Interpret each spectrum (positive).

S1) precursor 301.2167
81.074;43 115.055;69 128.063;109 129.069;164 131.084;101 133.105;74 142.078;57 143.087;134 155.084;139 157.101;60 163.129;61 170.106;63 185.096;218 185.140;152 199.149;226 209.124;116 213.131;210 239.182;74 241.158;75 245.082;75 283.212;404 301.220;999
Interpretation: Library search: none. No confident formula. Small ions: 157.101 C12H13+, 115.055 C9H7+. Retention 8.7 min.

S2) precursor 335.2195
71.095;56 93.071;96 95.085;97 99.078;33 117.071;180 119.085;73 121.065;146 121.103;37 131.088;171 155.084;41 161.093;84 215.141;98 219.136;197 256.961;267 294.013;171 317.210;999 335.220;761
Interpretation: Tentative composition C20H31O4+. A better scan would help confirm this. (p = 0.69). Retention 8.8 min.

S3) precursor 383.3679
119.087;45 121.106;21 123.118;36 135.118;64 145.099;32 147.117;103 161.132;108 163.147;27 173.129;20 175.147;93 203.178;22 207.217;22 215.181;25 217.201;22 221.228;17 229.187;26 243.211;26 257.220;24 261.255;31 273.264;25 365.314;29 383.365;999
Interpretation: Tentative composition C28H47+. A better scan would help confirm this. Retention 8.7 min.

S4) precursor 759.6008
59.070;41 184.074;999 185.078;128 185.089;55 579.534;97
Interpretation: Fragment formulas: 579.534 C37H71O4+, 184.074 C5H15NO4P+. Tentative composition C42H84N2O7P+. (p = 0.87). Retention 8.7 min.

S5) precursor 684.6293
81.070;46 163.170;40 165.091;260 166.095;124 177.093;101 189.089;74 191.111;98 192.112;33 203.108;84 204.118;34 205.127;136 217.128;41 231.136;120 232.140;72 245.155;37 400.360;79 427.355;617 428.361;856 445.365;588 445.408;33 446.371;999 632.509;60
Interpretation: A weak lead: Cer 43:2;O2, C43H83NO3, [M+Na]+. Another ion of the same compound would help confirm this. (p = 0.53). Retention 8.8 min.

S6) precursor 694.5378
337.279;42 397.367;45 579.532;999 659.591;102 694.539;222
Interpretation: Composition C37H77NO8P+; not identified further. A better scan would help confirm this. Retention 9.0 min.

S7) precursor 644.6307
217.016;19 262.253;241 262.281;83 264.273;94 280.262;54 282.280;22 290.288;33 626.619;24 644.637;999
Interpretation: Assigned ions: 282.280 C18H36NO+, 280.262 C18H34NO+, 262.253 C18H32N+. Ion C43H82NO2+, likely [M+H-H2O]+ of C43H83NO3; structure open. (p = 0.93). Retention 8.7 min.

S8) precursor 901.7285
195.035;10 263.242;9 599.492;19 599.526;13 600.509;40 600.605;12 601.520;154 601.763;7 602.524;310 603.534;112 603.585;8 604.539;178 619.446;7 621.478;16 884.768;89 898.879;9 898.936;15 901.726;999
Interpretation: Tentative composition C57H98NaO6+. Retention 8.8 min.

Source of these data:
Species named by the depositors: Homo sapiens/Rattus norvegicus
Sample metadata: method: QTOF positive mode
Project: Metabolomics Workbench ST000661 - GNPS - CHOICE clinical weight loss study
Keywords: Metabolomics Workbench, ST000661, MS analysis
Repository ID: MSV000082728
